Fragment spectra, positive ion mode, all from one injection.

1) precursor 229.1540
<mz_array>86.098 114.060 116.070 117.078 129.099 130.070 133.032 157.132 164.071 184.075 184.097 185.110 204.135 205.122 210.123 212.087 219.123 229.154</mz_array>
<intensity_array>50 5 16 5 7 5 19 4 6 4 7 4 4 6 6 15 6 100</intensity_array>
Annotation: Mass differences fit C2H7N to 184.097. Tentative composition C11H21N2O3+. RT 81 s.

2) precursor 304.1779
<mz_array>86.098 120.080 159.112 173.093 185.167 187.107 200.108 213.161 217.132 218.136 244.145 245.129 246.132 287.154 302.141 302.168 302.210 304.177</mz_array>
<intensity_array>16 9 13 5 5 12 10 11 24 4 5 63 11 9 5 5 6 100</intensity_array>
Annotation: Ion C15H22N5O2+, likely [M+H]+ of C15H21N5O2; structure open. RT 84 s.
Chance of each structure for C15H21N5O2 [M+H]+: N=C(N)NCCCC1NC(=O)C(Cc2ccccc2)NC1=O 0.43; none of these 0.57

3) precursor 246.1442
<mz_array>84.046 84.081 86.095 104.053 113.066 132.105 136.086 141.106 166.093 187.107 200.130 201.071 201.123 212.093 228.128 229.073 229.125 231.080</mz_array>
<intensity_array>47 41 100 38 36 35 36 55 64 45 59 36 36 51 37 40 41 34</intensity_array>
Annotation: Mass differences fit CH3NO to 201.123. Small ions: 86.095 C5H12N+, 84.081 C5H10N+, 84.046 C4H6NO+. Often a marker: 86.095 (leucine or isoleucine immonium), 84.081 (lysine or pipecolate immonium), 84.046 (glutamate or glutamine fragment); isomers are possible. No formula scored well. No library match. RT 77 s.

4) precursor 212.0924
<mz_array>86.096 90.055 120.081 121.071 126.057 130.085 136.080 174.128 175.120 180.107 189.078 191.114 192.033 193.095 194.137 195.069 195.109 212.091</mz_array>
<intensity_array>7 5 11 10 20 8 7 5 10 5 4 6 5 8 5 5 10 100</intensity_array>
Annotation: Tentative composition C10H14NO4+. The call may need more than this one scan. RT 79 s.

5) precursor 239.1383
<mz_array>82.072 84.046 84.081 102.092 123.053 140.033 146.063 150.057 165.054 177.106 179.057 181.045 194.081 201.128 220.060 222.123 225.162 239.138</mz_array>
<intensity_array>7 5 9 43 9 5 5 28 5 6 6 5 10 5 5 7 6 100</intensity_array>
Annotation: Mass differences fit C2H7N to 194.081. Fragment formulas: 194.081 C10H12NO3+, 102.092 C5H12NO+, 84.081 C5H10N+. Tentative composition C12H19N2O3+. RT 73 s.

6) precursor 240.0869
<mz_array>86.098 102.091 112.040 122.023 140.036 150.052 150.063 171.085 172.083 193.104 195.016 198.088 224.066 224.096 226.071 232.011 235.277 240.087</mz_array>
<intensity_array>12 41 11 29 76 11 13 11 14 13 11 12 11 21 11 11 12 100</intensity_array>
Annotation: Tentative composition C11H14NO5+. A better scan would help confirm this. RT 48 s.

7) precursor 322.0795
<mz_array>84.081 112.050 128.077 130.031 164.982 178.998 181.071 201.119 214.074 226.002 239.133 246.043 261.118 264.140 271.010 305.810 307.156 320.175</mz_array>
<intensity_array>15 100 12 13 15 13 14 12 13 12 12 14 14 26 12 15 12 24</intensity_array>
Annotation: Tentative composition C11H16NO10+. A better scan would help confirm this. Some main peaks are unassigned, so the spectrum may be mixed. RT 53 s.

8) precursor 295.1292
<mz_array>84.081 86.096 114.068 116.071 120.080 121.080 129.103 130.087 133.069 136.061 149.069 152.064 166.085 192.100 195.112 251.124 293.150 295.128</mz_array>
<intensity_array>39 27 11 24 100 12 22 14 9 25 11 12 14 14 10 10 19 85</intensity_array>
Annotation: Tentative composition C14H19N2O5+. RT 80 s.
Chance of each structure for C14H18N2O5 [M+H]+: Glutamylphenylalanine, NC(CCC(=O)NC(Cc1ccccc1)C(=O)O)C(=O)O 0.07; Gaburedin A, O=C(O)CCCNC(=O)NC(Cc1ccccc1)C(=O)O 0.04; CC(=O)NC(CO)C(=O)NC(Cc1ccccc1)C(=O)O 0.03; none of these 0.86

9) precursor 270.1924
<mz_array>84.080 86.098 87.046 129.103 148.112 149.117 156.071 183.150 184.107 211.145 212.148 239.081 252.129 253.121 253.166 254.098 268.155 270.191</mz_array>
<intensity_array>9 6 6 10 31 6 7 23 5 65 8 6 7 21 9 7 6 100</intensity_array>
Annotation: Mass differences fit NH3 to 253.166. Tentative composition C12H24N5O2+. RT 82 s.
Chance of each structure for C12H23N5O2 [M+H]+: cyclo(L-Leu-Arg), CC(C)CC1NC(=O)C(CCCNC(=N)N)NC1=O 0.29; CCC(C)C1NC(=O)C(CCCNC(=N)N)NC1=O (in silico) 0.03; none of these 0.68

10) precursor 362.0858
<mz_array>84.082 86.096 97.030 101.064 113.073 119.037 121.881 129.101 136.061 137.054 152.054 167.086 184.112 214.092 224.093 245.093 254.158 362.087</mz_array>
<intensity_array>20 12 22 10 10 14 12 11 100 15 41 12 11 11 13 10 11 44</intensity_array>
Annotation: Small ions: 86.096 C5H12N+, 84.082 C5H10N+. Often a marker: 84.082 (lysine or pipecolate immonium); isomers are possible. No formula scored well. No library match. RT 68 s.

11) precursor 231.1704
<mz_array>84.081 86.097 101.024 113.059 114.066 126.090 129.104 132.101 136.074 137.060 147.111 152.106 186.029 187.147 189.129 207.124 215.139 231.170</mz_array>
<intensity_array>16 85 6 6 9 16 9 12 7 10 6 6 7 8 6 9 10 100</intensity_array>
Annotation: Ion C11H23N2O3+, likely [M+H]+ of C11H22N2O3; structure open. RT 79 s.

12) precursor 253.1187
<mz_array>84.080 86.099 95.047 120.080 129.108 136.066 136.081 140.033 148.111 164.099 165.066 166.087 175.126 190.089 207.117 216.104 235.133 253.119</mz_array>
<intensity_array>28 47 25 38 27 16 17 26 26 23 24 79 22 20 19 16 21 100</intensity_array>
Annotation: Fragments: 166.087 C9H12NO2+, 140.033 C6H6NO3+, 120.080 C8H10N+, 84.080 C5H10N+. Tentative composition C12H17N2O4+. RT 85 s.

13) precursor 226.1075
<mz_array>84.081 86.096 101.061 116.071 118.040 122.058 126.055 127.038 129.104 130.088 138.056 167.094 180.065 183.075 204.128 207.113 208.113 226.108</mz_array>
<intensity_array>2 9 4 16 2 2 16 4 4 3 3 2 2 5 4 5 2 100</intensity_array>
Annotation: Mass differences fit C2H6O to 180.065. Tentative composition C11H16NO4+. RT 84 s.
Chance of each structure for C11H15NO4 [M+H]+: ethyl 3-(3-hydroxy-2-methyl-4-oxo-1-pyridinyl)propanoate, CCOC(=O)CCn1ccc(=O)c(O)c1C 0.13; none of these 0.87

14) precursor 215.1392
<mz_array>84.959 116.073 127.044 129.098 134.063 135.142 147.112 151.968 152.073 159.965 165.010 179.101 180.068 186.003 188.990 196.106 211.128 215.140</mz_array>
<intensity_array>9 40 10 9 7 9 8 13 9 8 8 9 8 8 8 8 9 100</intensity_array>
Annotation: Tentative composition C10H19N2O3+. This ion alone may not settle the call. RT 46 s.

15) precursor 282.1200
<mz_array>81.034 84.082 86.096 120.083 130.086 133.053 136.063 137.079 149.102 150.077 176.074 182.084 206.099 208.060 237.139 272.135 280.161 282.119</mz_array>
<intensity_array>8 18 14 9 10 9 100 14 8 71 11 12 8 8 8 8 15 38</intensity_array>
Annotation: Mass differences fit C5H8O4 to 150.077, C6H10O4 to 136.063. Peaks explained: 130.086 C6H12NO2+, 86.096 C5H12N+, 84.082 C5H10N+. Tentative composition C11H16N5O4+. RT 79 s.

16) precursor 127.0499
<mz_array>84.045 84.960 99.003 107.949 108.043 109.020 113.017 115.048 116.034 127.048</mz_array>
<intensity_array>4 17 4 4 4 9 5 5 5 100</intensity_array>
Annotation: Mass differences fit HNCO to 84.045. Small ions: 84.045 C4H6NO+. Often a marker: 84.045 (glutamate or glutamine fragment); isomers are possible. No formula scored well. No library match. RT 41 s.

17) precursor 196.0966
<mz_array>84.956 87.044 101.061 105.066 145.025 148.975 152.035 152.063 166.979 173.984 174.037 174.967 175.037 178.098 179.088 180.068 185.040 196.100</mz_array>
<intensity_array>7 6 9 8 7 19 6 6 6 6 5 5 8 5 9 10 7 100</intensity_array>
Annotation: Small ions: 101.061 C5H9O2+, 87.044 C4H7O2+. No formula scored well. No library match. RT 51 s.

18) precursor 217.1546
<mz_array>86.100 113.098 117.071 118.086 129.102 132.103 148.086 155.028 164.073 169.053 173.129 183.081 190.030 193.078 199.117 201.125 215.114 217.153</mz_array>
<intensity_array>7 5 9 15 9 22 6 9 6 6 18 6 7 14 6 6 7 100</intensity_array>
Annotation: Tentative composition C10H21N2O3+. A better scan would help confirm this. RT 71 s.

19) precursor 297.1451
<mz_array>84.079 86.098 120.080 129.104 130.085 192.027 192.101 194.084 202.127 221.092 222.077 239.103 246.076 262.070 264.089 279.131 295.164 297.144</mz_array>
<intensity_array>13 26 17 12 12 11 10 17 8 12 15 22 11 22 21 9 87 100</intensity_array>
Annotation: Small ions: 129.104 C6H13N2O+, 120.080 C8H10N+. Often a marker: 120.080 (phenylalanine immonium); isomers are possible. No formula scored well. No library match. RT 83 s.

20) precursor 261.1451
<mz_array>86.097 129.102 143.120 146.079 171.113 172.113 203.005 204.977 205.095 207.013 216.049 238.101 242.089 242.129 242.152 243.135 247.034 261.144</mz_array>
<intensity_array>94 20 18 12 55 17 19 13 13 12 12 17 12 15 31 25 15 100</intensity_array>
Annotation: Mass differences fit H2O to 243.135, C5H8O4 to 129.102. Tentative composition C11H21N2O5+. A better scan would help confirm this. RT 49 s.

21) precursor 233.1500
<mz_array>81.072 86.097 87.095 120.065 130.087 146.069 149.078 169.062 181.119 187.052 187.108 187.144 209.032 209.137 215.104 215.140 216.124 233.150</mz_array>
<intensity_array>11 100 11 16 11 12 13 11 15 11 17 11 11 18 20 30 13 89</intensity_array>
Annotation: Mass differences fit NH3 to 216.124, H2O to 215.140, CH2O2 to 187.144, C2H6O to 187.108. Main product ions: 215.140 C10H19N2O3+, 187.108 C8H15N2O3+, 86.097 C5H12N+. Ion C10H21N2O4+, likely [M+H]+ of C10H20N2O4; structure open. Class: Carboxylic acids and derivatives. RT 43 s.
Chance of each structure for C10H20N2O4 [M+H]+: Ile-Thr, CCC(C)C(N)C(=O)NC(C(=O)O)C(C)O 0.20; none of these 0.80

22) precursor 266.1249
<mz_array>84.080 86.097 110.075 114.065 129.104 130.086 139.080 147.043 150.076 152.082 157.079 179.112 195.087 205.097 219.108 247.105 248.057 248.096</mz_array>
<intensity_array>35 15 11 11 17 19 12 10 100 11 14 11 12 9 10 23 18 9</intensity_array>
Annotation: Ion C11H16N5O3+, likely [M+H]+ of C11H15N5O3; structure open. A better scan would help confirm this. RT 80 s.

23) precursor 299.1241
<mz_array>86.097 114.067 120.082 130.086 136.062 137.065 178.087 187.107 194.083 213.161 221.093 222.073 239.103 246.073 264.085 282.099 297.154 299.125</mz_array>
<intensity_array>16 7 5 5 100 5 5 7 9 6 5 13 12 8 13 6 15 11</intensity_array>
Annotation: Mass differences fit C2H4O2 to 239.103. Formula candidates: C13H19N2O6+ 0.72. Top candidate: [M+H]+ of C13H18N2O6. If C13H19N2O6+: fragment formulas: 264.085 C13H14NO5+, 239.103 C11H15N2O4+, 187.107 C8H15N2O3+, 86.097 C5H12N+. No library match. RT 86 s.

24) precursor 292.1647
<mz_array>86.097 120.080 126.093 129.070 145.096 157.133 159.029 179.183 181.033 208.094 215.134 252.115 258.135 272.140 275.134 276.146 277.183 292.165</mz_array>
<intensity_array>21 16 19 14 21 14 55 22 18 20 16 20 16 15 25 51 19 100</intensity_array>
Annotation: Small ions: 129.070 C10H9+, 86.097 C5H12N+. Often a marker: 86.097 (leucine or isoleucine immonium); isomers are possible. No formula scored well. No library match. RT 57 s.

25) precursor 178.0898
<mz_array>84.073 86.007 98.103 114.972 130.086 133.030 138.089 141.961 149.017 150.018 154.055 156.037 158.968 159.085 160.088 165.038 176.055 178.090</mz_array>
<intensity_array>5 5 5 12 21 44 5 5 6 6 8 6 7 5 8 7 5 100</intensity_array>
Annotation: Mass differences fit CH4S to 130.086. Fragment formulas: 130.086 C6H12NO2+, 86.007 C3H4NS+. Ion C7H16NO2S+, likely [M+H]+ of C7H15NO2S; structure open. RT 39 s.

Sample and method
Sample origin: Mus musculus
Mass spectrometer: maXis
Preparation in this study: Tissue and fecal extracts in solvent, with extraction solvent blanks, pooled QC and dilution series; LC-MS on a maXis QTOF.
Run details: treatment: control with PIC; material: cecum
Study: CalTech murine model autism study
Keywords: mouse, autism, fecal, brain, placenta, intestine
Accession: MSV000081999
